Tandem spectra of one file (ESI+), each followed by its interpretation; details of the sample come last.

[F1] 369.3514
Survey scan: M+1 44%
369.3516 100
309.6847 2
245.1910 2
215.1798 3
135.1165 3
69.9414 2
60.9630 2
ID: Composition C27H45+; not identified further. This scan alone may not settle the call. Eluted at 840 s. CE 21.

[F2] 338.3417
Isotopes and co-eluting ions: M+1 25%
338.3416 100 C22H44NO+ precursor
321.3159 1 C22H41O+
303.3036 1 C22H39+
256.2635 8 C16H34NO+
97.1014 1 C7H13+
83.0855 1 C6H11+
ID: Likely formula C22H43NO ([M+H]+, ion C22H44NO+). Eluted at 841 s. CE 21.
Structure candidates for C22H43NO [M+H]+, most likely first: N-cyclohexylhexadecanamide, CCCCCCCCCCCCCCCC(=O)NC1CCCCC1: 0.11; none of these: 0.89

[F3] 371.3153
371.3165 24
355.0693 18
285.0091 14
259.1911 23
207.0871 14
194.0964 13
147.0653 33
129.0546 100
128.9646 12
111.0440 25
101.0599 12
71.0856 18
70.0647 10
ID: Unknown. Eluted at 841 s. CE 21.

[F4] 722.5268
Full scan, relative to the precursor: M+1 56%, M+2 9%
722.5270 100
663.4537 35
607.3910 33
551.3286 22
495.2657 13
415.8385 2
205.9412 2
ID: Neutral losses: C3H9N to 663.4537. Formula candidates: C45H73NO4P+, score 0.22. Eluted at 843 s. CE 21.

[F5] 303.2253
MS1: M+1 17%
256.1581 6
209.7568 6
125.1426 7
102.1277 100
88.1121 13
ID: Unknown. Eluted at 843 s. CE 21.

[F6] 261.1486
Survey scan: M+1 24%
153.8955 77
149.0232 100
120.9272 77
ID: Tentative composition C16H21O3+. Eluted at 843 s. CE 21.

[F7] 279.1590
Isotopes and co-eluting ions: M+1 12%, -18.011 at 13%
279.1588 5 C16H23O4+ precursor
167.0340 38 C8H7O4+
149.0233 100 C8H5O3+
71.0855 7 C5H11+
57.0700 7 C4H9+
ID: [M+H]+ of C16H22O4; best candidate, uncertain: MEHP, CCCCC(CC)COC(=O)c1ccccc1C(=O)O. Class: Benzene and substituted derivatives. Eluted at 845 s. CE 21.
Structure candidates for C16H22O4 [M+H]+, most likely first: MEHP, CCCCC(CC)COC(=O)c1ccccc1C(=O)O: 0.67; Octyl hydrogen phthalate, CCCCCCCCOC(=O)c1ccccc1C(=O)O: 0.04; none of these: 0.29

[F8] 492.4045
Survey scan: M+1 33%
492.4057 8 C30H54NO4+ precursor
102.1277 100
85.1013 5 C6H13+
ID: Tentative composition C30H54NO4+. This scan alone may not settle the call. Eluted at 846 s. CE 21.

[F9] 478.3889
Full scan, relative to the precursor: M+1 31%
478.3892 10 C29H52NO4+ precursor
203.7723 3
88.1121 100 C5H14N+
71.0856 6 C5H11+
51.0430 3
ID: Tentative composition C29H52NO4+. Eluted at 846 s. CE 21.

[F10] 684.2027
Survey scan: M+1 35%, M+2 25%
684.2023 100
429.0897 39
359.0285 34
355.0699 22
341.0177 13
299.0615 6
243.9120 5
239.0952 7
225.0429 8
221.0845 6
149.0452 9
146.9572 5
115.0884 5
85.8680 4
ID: Likely siloxane background ion. Eluted at 846 s. CE 21.

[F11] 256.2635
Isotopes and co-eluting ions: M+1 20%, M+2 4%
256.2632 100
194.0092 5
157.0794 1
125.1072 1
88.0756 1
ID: Composition C16H34NO+; not identified further. May be an in-source fragment. Eluted at 847 s. CE 21.

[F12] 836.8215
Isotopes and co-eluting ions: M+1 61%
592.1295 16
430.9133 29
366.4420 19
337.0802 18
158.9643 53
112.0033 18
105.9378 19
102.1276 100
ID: No annotation. Eluted at 847 s. CE 21.

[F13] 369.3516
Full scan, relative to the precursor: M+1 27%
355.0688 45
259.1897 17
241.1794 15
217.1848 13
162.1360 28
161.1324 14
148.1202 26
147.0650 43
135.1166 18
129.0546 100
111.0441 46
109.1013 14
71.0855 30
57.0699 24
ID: Composition C27H45+; not identified further. This scan alone may not settle the call. Much of the strong signal is not assigned to this ion. Eluted at 847 s. CE 21.

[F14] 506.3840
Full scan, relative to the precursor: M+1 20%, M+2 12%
461.1476 86
288.8678 73
116.1068 100 C6H14NO+
102.1279 98 C6H16N+
93.0421 76
85.9325 82
56.0247 73
ID: Tentative composition C30H52NO5+. This scan alone may not settle the call. Eluted at 848 s. CE 21.

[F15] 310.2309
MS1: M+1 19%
310.2312 100 C17H32N3S+ precursor
228.2519 2
220.8022 2
207.1856 43 C13H23N2+
125.1072 23 C7H13N2+
104.0531 2 C4H10NS+
64.0251 2
ID: [M+H]+ of C17H31N3S; best candidate, uncertain: N,N'-dicyclohexylthiomorpholine-4-carboximidamide, C1CCC(N=C(NC2CCCCC2)N2CCSCC2)CC1. Eluted at 849 s. CE 21.
Structure candidates for C17H31N3S [M+H]+, most likely first: N,N'-dicyclohexylthiomorpholine-4-carboximidamide, C1CCC(N=C(NC2CCCCC2)N2CCSCC2)CC1: 0.57; none of these: 0.43

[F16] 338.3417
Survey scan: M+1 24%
338.3416 100 C22H44NO+ precursor
321.3147 2 C22H41O+
303.3053 1 C22H39+
256.2631 8 C16H34NO+
97.1011 1 C7H13+
83.0857 1 C6H11+
ID: Likely formula C22H43NO ([M+H]+, ion C22H44NO+). Eluted at 849 s. CE 21.
Structure candidates for C22H43NO [M+H]+, most likely first: N-cyclohexylhexadecanamide, CCCCCCCCCCCCCCCC(=O)NC1CCCCC1: 0.11; none of these: 0.89

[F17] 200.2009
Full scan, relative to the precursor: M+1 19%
200.2009 100 C12H26NO+ precursor
140.1433 35 C9H18N+
ID: Likely formula C12H25NO ([M+H]+, ion C12H26NO+). Eluted at 850 s. CE 21.

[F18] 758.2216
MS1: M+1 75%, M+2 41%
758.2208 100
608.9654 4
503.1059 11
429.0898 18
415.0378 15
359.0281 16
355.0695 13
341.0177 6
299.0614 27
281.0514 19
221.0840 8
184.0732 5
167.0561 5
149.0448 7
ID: Not annotated. Eluted at 850 s. CE 21.

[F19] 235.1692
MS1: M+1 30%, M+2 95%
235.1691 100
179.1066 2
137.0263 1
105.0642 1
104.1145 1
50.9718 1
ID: Tentative composition C15H23O2+. Eluted at 851 s. CE 21.

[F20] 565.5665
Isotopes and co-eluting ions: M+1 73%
565.5659 100 C36H73N2O2+ precursor
556.4274 2
537.3575 3
327.3368 18 C20H43N2O+
310.3109 23 C20H40NO+
309.3262 17 C20H41N2+
299.3056 23 C18H39N2O+
282.2789 24 C18H36NO+
281.2951 10 C18H37N2+
238.0400 2
139.9448 2
109.0441 3
ID: [M+H]+ of C36H72N2O2; probably N-[2-(hexadecanoylamino)ethyl]octadecanamide, CCCCCCCCCCCCCCCCCC(=O)NCCNC(=O)CCCCCCCCCCCCCCC or a near isomer. Eluted at 851 s. CE 21.
Structure candidates for C36H72N2O2 [M+H]+, most likely first: N-[2-(hexadecanoylamino)ethyl]octadecanamide, CCCCCCCCCCCCCCCCCC(=O)NCCNC(=O)CCCCCCCCCCCCCCC: 0.72; none of these: 0.28

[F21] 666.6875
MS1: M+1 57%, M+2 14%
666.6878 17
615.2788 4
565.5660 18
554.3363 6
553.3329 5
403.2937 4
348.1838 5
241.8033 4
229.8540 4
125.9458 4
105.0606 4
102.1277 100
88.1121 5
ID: Formula candidates: C42H88N3O2+, score 0.23. Eluted at 852 s. CE 21.

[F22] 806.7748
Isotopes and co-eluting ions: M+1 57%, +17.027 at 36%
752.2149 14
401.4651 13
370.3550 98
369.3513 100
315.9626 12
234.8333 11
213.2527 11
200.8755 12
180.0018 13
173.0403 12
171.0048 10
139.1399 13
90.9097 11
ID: Composition C55H100NO2+; not identified further. This scan alone may not settle the call. Much of the strong signal is not assigned to this ion. Eluted at 852 s. CE 21.

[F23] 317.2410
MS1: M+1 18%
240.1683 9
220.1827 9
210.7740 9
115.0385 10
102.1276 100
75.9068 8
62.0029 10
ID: No confident match or formula. Eluted at 852 s. CE 21.

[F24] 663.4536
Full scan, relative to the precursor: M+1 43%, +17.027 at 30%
663.4532 100 C42H64O4P+ precursor
607.3902 51 C38H56O4P+
552.3331 2
551.3280 66 C34H48O4P+
496.2697 2
495.2657 56 C30H40O4P+
439.2023 4 C26H32O4P+
ID: [M+H]+ of C42H63O4P; probably Tris(2,4-di-tert-butylphenyl)phosphate, CC(C)(C)c1ccc(OP(=O)(Oc2ccc(C(C)(C)C)cc2C(C)(C)C)Oc2ccc(C(C)(C)C)cc2C(C)(C)C)c(C(C)(C)C)c1 or a near isomer. Eluted at 852 s. CE 21.
Structure candidates for C42H63O4P [M+H]+, most likely first: Tris(2,4-di-tert-butylphenyl)phosphate, CC(C)(C)c1ccc(OP(=O)(Oc2ccc(C(C)(C)C)cc2C(C)(C)C)Oc2ccc(C(C)(C)C)cc2C(C)(C)C)c(C(C)(C)C)c1: 0.40; tris(3,5-ditert-butylphenyl) phosphate, CC(C)(C)c1cc(OP(=O)(Oc2cc(C(C)(C)C)cc(C(C)(C)C)c2)Oc2cc(C(C)(C)C)cc(C(C)(C)C)c2)cc(C(C)(C)C)c1: 0.04; none of these: 0.56

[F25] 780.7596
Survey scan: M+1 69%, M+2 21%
665.1074 14
565.4841 15
452.2239 13
369.3522 100 C27H45+
338.3328 13
283.9108 14
185.9026 12
179.1636 15
157.2064 15
118.1228 48
116.1435 15
102.1275 18
ID: Tentative composition C53H98NO2+. Eluted at 852 s. CE 21.

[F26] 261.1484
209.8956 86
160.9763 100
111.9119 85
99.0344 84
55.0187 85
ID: Composition C16H21O3+; not identified further. This ion alone may not settle the call. Eluted at 854 s. CE 21.

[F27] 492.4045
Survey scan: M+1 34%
492.4056 8 C30H54NO4+ precursor
102.1277 100 C6H16N+
85.1012 5 C6H13+
ID: Tentative composition C30H54NO4+. Eluted at 854 s. CE 21.

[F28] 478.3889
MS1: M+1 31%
478.3899 6 C29H52NO4+ precursor
88.1120 100 C5H14N+
71.0855 4 C5H11+
ID: Tentative composition C29H52NO4+. Class: Steroids and steroid derivatives. Eluted at 854 s. CE 21.

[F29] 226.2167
226.2166 100 C14H28NO+ precursor
184.1704 5 C11H22NO+
179.8755 3
166.1593 4 C11H20N+
154.1592 7 C10H20N+
136.8548 3
126.1278 8 C8H16N+
103.1311 4
100.1121 6 C6H14N+
90.0217 3
ID: Tentative composition C14H28NO+. Eluted at 855 s. CE 21.

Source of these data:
Sample origin: Homo sapiens; human cytomegalovirus
MS platform: Thermo Orbitrap Exploris 240
Study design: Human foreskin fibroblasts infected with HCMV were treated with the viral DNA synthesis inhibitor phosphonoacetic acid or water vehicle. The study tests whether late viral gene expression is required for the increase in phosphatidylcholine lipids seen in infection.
Treatment: HCMV infection with vehicle (water)
Material: cultured primary fibroblast cells
Time: 72 hours post infection
Method: positive mode, reversed phase C18
Strain: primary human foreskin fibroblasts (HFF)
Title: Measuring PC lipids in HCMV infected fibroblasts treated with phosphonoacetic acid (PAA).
